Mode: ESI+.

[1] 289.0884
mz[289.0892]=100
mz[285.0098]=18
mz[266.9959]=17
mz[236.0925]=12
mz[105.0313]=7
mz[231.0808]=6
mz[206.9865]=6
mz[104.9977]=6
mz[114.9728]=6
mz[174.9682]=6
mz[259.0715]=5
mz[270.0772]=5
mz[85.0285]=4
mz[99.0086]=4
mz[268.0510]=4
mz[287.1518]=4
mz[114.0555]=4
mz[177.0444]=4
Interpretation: By mass alone: 114.0555 C5H8NO2+, 99.0086 C4H3O3+, 85.0285 C4H5O2+. Observed at 1.4 min.

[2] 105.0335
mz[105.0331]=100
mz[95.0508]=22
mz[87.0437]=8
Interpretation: Best ion formula, uncertain: C7H5O+. Possibly formed in the source. Observed at 1.4 min.

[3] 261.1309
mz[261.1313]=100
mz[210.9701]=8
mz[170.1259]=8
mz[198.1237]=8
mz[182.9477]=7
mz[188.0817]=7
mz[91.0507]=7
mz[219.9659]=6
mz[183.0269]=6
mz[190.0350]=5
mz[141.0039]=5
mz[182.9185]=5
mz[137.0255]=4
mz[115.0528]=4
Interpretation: Best ion formula, uncertain: C10H22NaO6+. Another ion of the same compound would help confirm this. Observed at 1.4 min.

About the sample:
Organism or sample type: Citrus sinensis
MS platform: maXis 4G
Extract: ethanol (100%)
Material: leaf
Title: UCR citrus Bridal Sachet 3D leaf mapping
